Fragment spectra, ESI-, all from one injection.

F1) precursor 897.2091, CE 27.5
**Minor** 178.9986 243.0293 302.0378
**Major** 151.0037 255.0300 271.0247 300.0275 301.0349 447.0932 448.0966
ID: Best ion formula, uncertain: C42H41O22-. Class: Flavonoids. Estimated probability 0.81.
Assigned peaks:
- m/z 243.0293 C13H7O5-
- m/z 300.0275 C15H8O7-•
- m/z 301.0349 C15H9O7-
- m/z 447.0932 C21H19O11-

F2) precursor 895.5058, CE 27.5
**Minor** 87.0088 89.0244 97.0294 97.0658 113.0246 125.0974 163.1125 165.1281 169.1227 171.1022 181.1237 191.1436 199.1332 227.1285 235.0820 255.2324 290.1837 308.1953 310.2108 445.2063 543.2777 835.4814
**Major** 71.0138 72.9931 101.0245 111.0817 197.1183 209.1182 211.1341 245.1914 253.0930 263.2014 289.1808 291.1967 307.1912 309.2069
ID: Small ions: 111.0817 C7H11O-, 101.0245 C4H5O3-, 89.0244 C3H5O3-, 87.0088 C3H3O3-, 72.9931 C2HO3-, 71.0138 C3H3O2-. Formula: undetermined. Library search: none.

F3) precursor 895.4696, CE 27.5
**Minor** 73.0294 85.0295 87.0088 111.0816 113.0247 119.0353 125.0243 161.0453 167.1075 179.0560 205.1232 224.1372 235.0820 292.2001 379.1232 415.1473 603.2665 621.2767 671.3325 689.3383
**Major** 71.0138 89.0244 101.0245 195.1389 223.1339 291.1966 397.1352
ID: Best ion formula, uncertain: C46H71O17-. Estimated probability 0.76.
Assigned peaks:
- m/z 71.0138 C3H3O2-
- m/z 85.0295 C4H5O2-
- m/z 87.0088 C3H3O3-
- m/z 89.0244 C3H5O3-
- m/z 101.0245 C4H5O3-
- m/z 111.0816 C7H11O-
- m/z 113.0247 C5H5O3-
- m/z 119.0353 C4H7O4-
- m/z 125.0243 C6H5O3-
- m/z 179.0560 C6H11O6-
- m/z 195.1389 C12H19O2-
- m/z 205.1232 C13H17O2-
- m/z 223.1339 C13H19O3-
- m/z 235.0820 C9H15O7-
- m/z 291.1966 C18H27O3-
- m/z 397.1352 C15H25O12-
- m/z 415.1473 C15H27O13-
- m/z 603.2665 C28H43O14-
- m/z 621.2767 C28H45O15-
- m/z 689.3383 C33H53O15-

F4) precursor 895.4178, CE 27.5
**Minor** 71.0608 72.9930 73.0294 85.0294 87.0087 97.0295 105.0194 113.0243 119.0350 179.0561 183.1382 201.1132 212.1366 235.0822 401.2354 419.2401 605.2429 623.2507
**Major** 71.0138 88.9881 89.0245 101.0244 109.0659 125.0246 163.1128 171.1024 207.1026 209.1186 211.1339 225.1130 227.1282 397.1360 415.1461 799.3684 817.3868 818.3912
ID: Small ions: 163.1128 C11H15O-, 125.0246 C6H5O3-, 119.0350 C4H7O4-, 113.0243 C5H5O3-, 109.0659 C7H9O-, 105.0194 C3H5O4-, 101.0244 C4H5O3-, 97.0295 C5H5O2-, 89.0245 C3H5O3-, 87.0087 C3H3O3-, 85.0294 C4H5O2-, 73.0294 C3H5O2-, 72.9930 C2HO3-, 71.0138 C3H3O2-. Often a marker: 89.0245 (lactate); isomers are possible. Formula: undetermined. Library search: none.

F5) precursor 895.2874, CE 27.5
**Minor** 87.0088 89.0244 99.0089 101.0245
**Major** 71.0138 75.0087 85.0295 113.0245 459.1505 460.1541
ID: Small ions: 113.0245 C5H5O3-, 85.0295 C4H5O2-, 75.0087 C2H3O3-, 71.0138 C3H3O2-. Formula: undetermined. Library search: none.

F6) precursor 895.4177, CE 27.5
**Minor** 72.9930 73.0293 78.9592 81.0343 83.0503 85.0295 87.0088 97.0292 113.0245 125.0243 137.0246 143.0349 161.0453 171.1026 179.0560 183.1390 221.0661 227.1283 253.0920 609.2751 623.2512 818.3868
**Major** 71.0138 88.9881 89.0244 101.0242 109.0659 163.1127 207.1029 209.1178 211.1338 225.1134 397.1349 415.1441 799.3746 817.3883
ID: Small ions: 171.1026 C9H15O3-, 163.1127 C11H15O-, 125.0243 C6H5O3-, 113.0245 C5H5O3-, 109.0659 C7H9O-, 101.0242 C4H5O3-, 97.0292 C5H5O2-, 89.0244 C3H5O3-, 87.0088 C3H3O3-, 85.0295 C4H5O2-, 71.0138 C3H3O2-. Often a marker: 89.0244 (lactate); isomers are possible. Formula: undetermined. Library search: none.

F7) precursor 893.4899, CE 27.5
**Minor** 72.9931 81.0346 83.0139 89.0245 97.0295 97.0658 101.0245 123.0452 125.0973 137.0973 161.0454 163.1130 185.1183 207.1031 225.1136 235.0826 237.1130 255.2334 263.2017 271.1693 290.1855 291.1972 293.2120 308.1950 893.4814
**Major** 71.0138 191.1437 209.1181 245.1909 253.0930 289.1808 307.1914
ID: Small ions: 163.1130 C11H15O-, 125.0973 C8H13O-, 101.0245 C4H5O3-, 97.0658 C6H9O-, 71.0138 C3H3O2-. Formula: undetermined. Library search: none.

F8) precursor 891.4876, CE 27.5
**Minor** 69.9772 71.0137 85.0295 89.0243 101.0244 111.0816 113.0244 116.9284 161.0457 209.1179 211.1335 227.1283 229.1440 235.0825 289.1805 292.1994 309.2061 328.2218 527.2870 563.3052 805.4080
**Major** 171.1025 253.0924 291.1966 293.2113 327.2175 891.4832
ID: Small ions: 171.1025 C9H15O3-, 101.0244 C4H5O3-. Formula: undetermined. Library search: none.

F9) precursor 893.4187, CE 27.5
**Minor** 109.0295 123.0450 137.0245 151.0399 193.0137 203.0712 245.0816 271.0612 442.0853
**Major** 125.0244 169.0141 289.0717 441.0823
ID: Small ions: 125.0244 C6H5O3-, 109.0295 C6H5O2-. Formula: undetermined. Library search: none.

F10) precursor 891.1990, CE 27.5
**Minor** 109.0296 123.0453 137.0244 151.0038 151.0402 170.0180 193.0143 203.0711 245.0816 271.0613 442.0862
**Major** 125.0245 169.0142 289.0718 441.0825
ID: Best ion formula, uncertain: C43H39O21-. Estimated probability 0.61.
Assigned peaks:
- m/z 109.0296 C6H5O2-
- m/z 123.0453 C7H7O2-
- m/z 125.0245 C6H5O3-
- m/z 137.0244 C7H5O3-
- m/z 151.0402 C8H7O3-
- m/z 169.0142 C7H5O5-
- m/z 203.0711 C12H11O3-
- m/z 245.0816 C14H13O4-
- m/z 271.0613 C15H11O5-
- m/z 289.0718 C15H13O6-
- m/z 441.0825 C22H17O10-

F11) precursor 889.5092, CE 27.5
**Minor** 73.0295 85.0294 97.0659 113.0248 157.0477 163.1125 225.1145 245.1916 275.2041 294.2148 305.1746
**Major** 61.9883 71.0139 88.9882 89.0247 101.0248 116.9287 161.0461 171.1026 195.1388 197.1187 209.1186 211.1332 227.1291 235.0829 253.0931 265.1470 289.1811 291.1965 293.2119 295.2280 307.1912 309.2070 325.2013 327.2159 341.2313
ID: Small ions: 171.1026 C9H15O3-, 161.0461 C6H9O5-, 113.0248 C5H5O3-, 101.0248 C4H5O3-, 97.0659 C6H9O-, 89.0247 C3H5O3-, 85.0294 C4H5O2-, 73.0295 C3H5O2-, 71.0139 C3H3O2-. Formula: undetermined. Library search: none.

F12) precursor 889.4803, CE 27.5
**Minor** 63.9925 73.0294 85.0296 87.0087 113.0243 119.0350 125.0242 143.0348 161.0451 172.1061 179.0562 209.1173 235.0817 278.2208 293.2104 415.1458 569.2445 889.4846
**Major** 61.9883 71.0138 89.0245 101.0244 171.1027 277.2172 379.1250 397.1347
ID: Best ion formula, uncertain: C44H73O18-. Estimated probability 0.64.
Assigned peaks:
- m/z 71.0138 C3H3O2-
- m/z 85.0296 C4H5O2-
- m/z 89.0245 C3H5O3-
- m/z 101.0244 C4H5O3-
- m/z 113.0243 C5H5O3-
- m/z 119.0350 C4H7O4-
- m/z 125.0242 C6H5O3-
- m/z 171.1027 C9H15O3-
- m/z 277.2172 C18H29O2-
- m/z 379.1250 C15H23O11-
- m/z 397.1347 C15H25O12-
- m/z 415.1458 C15H27O13-
- m/z 889.4846 C44H73O18- precursor

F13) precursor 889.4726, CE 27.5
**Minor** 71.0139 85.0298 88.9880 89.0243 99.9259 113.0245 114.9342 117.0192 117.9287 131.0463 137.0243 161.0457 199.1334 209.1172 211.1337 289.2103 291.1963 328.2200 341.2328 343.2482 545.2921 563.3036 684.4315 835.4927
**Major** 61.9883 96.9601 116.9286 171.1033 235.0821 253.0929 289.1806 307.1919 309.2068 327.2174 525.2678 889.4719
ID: Small ions: 171.1033 C9H15O3-, 89.0243 C3H5O3-, 71.0139 C3H3O2-. Formula: undetermined. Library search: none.

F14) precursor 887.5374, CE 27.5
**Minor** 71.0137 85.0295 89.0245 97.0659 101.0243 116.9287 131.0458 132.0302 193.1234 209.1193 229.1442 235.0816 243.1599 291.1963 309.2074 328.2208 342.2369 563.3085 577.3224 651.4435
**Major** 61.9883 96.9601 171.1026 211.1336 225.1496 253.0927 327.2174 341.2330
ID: Small ions: 171.1026 C9H15O3-, 97.0659 C6H9O-, 89.0245 C3H5O3-, 85.0295 C4H5O2-, 71.0137 C3H3O2-. Formula: undetermined. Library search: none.

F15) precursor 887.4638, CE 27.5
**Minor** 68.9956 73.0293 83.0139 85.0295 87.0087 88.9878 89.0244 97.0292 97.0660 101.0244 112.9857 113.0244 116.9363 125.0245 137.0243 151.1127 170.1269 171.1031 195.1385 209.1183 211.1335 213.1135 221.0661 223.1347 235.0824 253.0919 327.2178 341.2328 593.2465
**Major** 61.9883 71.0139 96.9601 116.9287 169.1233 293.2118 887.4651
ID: Best ion formula, uncertain: C44H71O18-. Estimated probability 0.65.
Assigned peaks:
- m/z 71.0139 C3H3O2-
- m/z 73.0293 C3H5O2-
- m/z 83.0139 C4H3O2-
- m/z 85.0295 C4H5O2-
- m/z 87.0087 C3H3O3-
- m/z 88.9878 C2HO4-
- m/z 89.0244 C3H5O3-
- m/z 97.0292 C5H5O2-
- m/z 101.0244 C4H5O3-
- m/z 113.0244 C5H5O3-
- m/z 125.0245 C6H5O3-
- m/z 137.0243 C7H5O3-
- m/z 151.1127 C10H15O-
- m/z 169.1233 C10H17O2-
- m/z 171.1031 C9H15O3-
- m/z 195.1385 C12H19O2-
- m/z 209.1183 C12H17O3-
- m/z 211.1335 C12H19O3-
- m/z 213.1135 C11H17O4-
- m/z 221.0661 C8H13O7-
- m/z 223.1347 C13H19O3-
- m/z 235.0824 C9H15O7-
- m/z 293.2118 C18H29O3-
- m/z 327.2178 C18H31O5-
- m/z 341.2328 C19H33O5-
- m/z 593.2465 C26H41O15-
- m/z 887.4651 C44H71O18- precursor

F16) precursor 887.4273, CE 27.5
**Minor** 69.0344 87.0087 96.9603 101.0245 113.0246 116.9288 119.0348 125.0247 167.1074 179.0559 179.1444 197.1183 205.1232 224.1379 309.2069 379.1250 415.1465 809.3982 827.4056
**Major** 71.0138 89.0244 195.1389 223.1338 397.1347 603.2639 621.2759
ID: Best ion formula, uncertain: C43H67O19-. Estimated probability 0.85.
Assigned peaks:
- m/z 71.0138 C3H3O2-
- m/z 89.0244 C3H5O3-
- m/z 101.0245 C4H5O3-
- m/z 113.0246 C5H5O3-
- m/z 179.1444 C12H19O-
- m/z 195.1389 C12H19O2-
- m/z 197.1183 C11H17O3-
- m/z 205.1232 C13H17O2-
- m/z 223.1338 C13H19O3-
- m/z 309.2069 C18H29O4-
- m/z 379.1250 C15H23O11-
- m/z 397.1347 C15H25O12-
- m/z 415.1465 C15H27O13-
- m/z 621.2759 C28H45O15-
- m/z 809.3982 C41H61O16- (C2H6O3 lost)
- m/z 827.4056 C41H63O17- (C2H4O2 lost)

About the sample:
Source given for the study: Saraca dives
MS platform: Q Exactive
Title: Reference metabolome of Saraca dives, several tissues, redundant spectra removed
